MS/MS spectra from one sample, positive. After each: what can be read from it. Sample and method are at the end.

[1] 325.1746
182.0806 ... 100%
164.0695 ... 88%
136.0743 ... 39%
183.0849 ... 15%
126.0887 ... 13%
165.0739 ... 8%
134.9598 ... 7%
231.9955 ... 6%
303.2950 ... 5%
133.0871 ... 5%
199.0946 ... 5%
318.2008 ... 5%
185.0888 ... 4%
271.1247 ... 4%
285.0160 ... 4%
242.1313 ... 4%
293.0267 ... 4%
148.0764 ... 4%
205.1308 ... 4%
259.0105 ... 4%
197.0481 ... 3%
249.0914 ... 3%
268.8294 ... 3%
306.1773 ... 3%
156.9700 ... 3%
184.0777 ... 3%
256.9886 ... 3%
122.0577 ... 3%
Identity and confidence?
Ion formula probably C16H25N2O5+. The call may need more than this one scan. Estimated probability 0.58. RT 3.0 min.

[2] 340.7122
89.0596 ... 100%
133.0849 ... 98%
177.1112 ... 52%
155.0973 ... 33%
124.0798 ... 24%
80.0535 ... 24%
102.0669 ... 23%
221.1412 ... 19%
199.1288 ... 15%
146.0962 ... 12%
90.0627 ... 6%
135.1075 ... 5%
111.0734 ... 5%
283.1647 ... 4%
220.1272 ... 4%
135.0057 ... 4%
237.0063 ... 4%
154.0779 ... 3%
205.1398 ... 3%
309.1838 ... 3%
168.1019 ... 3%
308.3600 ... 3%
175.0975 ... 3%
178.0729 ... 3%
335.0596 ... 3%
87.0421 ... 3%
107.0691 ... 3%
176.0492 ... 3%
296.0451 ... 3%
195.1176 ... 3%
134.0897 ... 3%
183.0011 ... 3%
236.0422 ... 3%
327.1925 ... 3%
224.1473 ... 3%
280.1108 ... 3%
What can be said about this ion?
Fragments with one fitting formula: 89.0596 C4H9O2+. Often a marker: 89.0596 (polyethylene glycol unit); isomers are possible. RT 3.1 min.

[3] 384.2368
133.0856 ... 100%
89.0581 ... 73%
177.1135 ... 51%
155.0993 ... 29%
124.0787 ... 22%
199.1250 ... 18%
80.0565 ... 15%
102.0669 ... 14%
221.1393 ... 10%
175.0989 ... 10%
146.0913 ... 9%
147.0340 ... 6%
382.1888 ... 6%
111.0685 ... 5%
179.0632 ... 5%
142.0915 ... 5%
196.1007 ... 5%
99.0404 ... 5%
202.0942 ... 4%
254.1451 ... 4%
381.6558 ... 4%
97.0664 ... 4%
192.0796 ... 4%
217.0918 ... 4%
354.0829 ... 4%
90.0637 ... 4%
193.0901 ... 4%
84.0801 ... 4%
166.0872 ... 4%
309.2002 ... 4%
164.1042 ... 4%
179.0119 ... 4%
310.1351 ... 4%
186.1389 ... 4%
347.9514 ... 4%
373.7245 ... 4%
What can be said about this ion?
C20H34NO6+; most likely C20H33NO6 as [M+H]+. No structure assigned. This scan alone may not settle the call. Estimated probability 0.72. RT 3.2 min.

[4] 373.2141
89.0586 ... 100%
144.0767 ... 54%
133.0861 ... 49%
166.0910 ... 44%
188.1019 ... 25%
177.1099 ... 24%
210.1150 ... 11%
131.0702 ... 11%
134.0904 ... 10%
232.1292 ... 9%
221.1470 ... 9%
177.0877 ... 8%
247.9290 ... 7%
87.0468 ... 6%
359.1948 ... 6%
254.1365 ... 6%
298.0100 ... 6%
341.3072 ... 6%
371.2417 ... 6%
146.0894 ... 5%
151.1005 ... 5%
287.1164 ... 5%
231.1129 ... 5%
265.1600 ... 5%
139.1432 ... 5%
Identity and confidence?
Reads as magnesium adduct ion (MgC11H33N4O8+). Estimated probability 0.58. RT 3.2 min.

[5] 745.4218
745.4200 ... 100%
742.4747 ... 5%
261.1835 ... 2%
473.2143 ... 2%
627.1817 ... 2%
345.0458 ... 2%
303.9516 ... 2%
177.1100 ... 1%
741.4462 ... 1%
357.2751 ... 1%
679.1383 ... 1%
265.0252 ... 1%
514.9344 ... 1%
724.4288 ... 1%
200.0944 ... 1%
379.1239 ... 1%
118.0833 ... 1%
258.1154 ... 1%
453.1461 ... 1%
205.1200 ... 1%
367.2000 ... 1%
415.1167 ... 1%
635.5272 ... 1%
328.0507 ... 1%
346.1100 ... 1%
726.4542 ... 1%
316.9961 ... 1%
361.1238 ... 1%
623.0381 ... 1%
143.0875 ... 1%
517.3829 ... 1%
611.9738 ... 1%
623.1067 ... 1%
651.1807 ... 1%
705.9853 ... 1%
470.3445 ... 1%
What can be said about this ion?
Ion formula probably C32H66NaO17+. This scan alone may not settle the call. RT 3.2 min.

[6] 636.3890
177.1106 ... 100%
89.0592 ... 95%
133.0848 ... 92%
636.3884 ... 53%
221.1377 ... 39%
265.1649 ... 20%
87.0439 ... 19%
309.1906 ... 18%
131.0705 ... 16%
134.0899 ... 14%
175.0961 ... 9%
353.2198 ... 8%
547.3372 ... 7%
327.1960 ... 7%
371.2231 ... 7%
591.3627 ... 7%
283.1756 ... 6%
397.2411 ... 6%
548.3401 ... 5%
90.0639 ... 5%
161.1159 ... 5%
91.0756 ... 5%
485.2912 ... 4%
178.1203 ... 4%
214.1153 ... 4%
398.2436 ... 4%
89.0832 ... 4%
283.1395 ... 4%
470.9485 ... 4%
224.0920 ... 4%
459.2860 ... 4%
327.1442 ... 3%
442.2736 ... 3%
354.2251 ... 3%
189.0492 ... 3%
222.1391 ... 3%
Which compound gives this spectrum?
Fragments with one fitting formula: 131.0705 C6H11O3+, 89.0592 C4H9O2+, 87.0439 C4H7O2+. Often a marker: 89.0592 (polyethylene glycol unit); isomers are possible. RT 3.0 min.

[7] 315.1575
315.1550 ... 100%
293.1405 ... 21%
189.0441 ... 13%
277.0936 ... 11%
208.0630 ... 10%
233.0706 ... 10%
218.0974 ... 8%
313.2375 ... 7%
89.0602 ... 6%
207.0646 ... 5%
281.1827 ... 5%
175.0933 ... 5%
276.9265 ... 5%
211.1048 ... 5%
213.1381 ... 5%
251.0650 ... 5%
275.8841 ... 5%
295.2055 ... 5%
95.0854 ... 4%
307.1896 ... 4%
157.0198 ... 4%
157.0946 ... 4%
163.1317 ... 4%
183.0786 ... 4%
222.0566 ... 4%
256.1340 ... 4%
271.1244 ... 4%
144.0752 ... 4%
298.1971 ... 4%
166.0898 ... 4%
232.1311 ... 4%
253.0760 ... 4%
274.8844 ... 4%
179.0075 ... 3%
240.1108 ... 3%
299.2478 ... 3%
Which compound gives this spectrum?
Fragments with one fitting formula: 163.1317 C8H19O3+, 95.0854 C7H11+, 89.0602 C4H9O2+. Often a marker: 89.0602 (polyethylene glycol unit); isomers are possible. RT 3.0 min.

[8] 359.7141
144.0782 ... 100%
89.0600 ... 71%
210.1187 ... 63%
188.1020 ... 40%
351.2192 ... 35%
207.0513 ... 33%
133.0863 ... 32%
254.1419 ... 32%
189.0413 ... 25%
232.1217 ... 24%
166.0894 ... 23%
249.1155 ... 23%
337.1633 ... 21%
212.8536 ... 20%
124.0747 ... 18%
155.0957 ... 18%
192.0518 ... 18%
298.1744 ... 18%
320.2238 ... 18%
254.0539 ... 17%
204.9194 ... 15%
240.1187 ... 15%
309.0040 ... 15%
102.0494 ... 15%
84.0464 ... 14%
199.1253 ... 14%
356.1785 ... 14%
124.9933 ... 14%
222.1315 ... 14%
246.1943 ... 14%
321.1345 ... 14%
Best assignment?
Fragments with one fitting formula: 133.0863 C6H13O3+, 89.0600 C4H9O2+. Often a marker: 133.0863 (polyethylene glycol unit), 89.0600 (polyethylene glycol unit); isomers are possible. RT 3.1 min.

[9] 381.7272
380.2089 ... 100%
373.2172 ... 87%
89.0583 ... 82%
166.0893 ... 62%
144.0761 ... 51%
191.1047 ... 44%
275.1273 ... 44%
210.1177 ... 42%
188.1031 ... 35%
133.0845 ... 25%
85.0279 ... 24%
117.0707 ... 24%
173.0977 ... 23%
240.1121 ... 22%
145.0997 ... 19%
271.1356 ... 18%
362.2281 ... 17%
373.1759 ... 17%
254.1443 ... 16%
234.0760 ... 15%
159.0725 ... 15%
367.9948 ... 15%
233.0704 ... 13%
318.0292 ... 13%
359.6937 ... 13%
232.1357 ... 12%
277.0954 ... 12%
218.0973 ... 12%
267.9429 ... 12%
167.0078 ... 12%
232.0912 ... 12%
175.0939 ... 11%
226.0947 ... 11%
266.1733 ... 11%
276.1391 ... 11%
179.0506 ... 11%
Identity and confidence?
Fragments with one fitting formula: 144.0761 C5H10N3O2+, 85.0279 C4H5O2+. RT 3.2 min.

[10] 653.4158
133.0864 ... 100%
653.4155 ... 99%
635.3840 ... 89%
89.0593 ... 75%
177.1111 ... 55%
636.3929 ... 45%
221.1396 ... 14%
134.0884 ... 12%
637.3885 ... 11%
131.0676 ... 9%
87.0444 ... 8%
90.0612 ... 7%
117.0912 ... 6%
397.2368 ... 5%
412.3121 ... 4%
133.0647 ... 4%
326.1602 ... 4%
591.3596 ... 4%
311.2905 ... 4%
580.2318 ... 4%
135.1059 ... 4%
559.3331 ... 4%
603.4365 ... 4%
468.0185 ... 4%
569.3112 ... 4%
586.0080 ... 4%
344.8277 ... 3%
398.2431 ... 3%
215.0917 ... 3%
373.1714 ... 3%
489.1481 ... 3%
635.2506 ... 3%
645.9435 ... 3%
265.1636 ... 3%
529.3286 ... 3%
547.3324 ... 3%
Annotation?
Fragments with one fitting formula: 133.0864 C6H13O3+, 117.0912 C6H13O2+, 89.0593 C4H9O2+, 87.0444 C4H7O2+. Often a marker: 133.0864 (polyethylene glycol unit), 89.0593 (polyethylene glycol unit); isomers are possible. RT 3.1 min.

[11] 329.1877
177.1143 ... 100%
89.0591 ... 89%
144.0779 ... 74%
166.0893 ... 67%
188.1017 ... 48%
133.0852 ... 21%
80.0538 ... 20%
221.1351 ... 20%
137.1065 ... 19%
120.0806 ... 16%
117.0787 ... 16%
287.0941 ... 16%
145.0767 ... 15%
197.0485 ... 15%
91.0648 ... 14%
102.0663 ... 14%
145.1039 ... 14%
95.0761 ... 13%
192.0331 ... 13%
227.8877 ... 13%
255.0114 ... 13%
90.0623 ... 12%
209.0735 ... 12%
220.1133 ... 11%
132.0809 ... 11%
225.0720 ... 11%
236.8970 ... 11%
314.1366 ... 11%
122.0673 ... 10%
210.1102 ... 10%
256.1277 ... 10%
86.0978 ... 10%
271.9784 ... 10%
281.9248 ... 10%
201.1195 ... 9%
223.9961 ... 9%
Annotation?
Ion formula probably C19H25N2O3+. This scan alone may not settle the call. Estimated probability 0.76. RT 3.1 min.

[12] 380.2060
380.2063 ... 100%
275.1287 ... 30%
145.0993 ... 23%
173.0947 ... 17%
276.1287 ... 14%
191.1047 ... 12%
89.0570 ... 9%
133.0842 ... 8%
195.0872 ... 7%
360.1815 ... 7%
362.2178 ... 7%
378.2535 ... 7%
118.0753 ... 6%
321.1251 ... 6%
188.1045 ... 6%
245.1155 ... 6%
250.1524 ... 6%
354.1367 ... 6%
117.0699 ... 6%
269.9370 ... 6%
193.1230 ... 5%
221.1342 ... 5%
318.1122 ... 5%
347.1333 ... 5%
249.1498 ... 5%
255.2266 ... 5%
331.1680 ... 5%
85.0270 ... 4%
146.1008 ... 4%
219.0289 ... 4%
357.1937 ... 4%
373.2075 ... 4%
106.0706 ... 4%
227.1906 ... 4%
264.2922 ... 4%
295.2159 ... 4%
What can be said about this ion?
Ion formula probably C20H30NO6+. RT 3.2 min.

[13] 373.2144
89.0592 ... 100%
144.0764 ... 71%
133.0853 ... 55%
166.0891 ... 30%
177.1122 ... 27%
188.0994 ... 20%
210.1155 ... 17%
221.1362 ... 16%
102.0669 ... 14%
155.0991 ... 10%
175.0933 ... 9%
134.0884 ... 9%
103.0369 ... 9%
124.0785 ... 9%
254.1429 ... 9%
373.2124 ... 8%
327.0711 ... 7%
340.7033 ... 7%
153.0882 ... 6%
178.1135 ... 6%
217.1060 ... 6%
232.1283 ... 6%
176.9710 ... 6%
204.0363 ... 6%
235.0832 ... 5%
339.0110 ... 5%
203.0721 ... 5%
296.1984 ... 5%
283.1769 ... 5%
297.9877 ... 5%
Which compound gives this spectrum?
Reads as magnesium adduct ion (MgC11H33N4O8+). Estimated probability 0.58. RT 3.2 min.

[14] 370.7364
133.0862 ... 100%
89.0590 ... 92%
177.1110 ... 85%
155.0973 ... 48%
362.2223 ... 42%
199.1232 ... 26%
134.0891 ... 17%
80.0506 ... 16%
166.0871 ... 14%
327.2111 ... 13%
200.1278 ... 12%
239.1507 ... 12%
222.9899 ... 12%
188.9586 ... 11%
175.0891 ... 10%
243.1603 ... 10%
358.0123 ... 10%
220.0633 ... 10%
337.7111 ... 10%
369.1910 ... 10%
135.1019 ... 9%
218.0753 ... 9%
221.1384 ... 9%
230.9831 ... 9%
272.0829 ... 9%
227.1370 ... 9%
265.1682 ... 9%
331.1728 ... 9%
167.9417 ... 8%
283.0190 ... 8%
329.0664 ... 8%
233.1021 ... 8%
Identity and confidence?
Fragments with one fitting formula: 135.1019 C6H15O3+, 133.0862 C6H13O3+, 89.0590 C4H9O2+. Often a marker: 133.0862 (polyethylene glycol unit), 89.0590 (polyethylene glycol unit); isomers are possible. RT 3.2 min.

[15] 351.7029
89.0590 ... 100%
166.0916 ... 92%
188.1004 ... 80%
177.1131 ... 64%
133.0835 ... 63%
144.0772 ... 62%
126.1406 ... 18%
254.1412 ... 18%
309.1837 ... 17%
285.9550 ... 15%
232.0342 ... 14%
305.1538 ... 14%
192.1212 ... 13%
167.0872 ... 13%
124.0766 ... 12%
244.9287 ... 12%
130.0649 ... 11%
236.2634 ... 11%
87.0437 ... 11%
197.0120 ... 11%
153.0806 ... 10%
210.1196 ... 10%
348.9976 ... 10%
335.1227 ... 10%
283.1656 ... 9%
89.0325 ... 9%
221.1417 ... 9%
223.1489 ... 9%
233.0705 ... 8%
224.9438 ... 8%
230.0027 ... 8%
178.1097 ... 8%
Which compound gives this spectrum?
Fragments with one fitting formula: 130.0649 C9H8N+, 89.0590 C4H9O2+, 87.0437 C4H7O2+. Often a marker: 89.0590 (polyethylene glycol unit); isomers are possible. RT 3.1 min.

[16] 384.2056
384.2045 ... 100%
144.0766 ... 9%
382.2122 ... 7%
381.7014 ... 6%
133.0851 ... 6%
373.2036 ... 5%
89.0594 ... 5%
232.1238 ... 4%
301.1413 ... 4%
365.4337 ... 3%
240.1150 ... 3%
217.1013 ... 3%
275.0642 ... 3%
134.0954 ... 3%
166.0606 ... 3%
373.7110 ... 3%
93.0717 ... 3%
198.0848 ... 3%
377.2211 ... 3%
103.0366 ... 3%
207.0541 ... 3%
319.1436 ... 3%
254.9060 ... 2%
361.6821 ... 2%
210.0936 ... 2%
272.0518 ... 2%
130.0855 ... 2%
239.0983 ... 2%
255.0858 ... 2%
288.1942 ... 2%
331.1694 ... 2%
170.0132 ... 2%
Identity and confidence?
Fragments with one fitting formula: 134.0954 C9H12N+, 89.0594 C4H9O2+. Often a marker: 89.0594 (polyethylene glycol unit); isomers are possible. RT 3.2 min.

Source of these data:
Organism or sample type: Homo sapiens
MS platform: maXis
Study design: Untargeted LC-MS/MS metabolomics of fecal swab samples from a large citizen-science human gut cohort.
Material: feces
Extract: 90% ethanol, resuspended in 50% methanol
Clinical group: unhealthy (not otherwise specified)
Project: AmericanGut3K dataset
